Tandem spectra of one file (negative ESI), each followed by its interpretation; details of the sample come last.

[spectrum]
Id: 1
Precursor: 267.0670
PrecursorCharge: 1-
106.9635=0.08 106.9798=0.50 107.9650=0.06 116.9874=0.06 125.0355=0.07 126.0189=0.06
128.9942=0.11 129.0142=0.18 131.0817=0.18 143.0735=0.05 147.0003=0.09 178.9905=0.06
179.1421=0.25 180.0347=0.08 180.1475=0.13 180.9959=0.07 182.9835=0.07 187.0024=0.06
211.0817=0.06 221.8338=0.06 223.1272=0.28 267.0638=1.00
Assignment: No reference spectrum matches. No confident formula. Retention time: 13.1 min. Energy setting: 18.9.

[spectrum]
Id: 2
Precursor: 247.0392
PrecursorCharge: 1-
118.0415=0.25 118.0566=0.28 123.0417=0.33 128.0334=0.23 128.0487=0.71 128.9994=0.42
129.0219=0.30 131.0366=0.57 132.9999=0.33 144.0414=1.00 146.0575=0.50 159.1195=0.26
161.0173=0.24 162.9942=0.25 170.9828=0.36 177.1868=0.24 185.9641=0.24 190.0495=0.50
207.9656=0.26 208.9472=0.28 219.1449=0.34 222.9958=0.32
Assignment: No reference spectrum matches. No confident formula. Retention time: 13.2 min. Energy setting: 17.3.

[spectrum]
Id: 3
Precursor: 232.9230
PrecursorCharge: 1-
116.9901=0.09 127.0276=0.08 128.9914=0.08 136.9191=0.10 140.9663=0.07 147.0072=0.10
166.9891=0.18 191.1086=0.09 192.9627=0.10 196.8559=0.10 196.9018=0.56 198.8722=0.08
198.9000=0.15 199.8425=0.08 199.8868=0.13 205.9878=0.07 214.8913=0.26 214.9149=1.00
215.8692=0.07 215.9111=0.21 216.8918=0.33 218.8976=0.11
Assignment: Reads as inorganic or metal-containing ion. A better scan would help confirm this. Retention time: 13.2 min. Energy setting: 16.

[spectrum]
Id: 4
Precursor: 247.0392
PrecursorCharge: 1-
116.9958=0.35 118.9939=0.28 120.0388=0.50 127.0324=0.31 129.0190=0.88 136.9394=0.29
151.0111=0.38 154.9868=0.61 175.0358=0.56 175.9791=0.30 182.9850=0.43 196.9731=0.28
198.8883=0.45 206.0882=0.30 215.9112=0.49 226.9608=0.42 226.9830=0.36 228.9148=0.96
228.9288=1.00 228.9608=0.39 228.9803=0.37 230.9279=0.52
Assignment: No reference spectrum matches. No confident formula. Retention time: 15.9 min. Energy setting: 17.3.

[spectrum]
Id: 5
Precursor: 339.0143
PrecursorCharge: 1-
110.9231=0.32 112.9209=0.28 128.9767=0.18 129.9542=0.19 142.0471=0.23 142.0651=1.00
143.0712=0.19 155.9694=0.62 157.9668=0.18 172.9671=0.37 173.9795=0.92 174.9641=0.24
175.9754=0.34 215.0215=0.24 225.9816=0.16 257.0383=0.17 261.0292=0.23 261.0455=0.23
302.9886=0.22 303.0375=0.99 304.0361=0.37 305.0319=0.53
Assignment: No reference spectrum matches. No confident formula. Precursor loses HCl to 303.0375. Retention time: 16.5 min. Energy setting: 25.

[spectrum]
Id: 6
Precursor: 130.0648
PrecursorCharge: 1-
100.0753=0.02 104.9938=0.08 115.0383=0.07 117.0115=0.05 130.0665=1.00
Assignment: Ion formula probably C9H8N-. Retention time: 16.5 min. Energy setting: 8.

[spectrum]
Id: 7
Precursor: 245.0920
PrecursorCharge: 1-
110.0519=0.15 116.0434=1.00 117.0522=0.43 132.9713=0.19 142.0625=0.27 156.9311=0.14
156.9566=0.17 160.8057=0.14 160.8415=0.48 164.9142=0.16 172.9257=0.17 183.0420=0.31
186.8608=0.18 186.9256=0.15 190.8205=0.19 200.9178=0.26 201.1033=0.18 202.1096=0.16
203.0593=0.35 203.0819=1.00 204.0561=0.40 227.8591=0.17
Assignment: Ion formula probably C13H13N2O3-. A better scan would help confirm this. Some main peaks are unassigned, so the spectrum may be mixed. Retention time: 22.6 min. Energy setting: 17.

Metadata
Sample origin: Homo sapiens
Acquired on: Agilent 6550 QTOF
Method: HILIC negative mode
Material: follicular fluid
Sample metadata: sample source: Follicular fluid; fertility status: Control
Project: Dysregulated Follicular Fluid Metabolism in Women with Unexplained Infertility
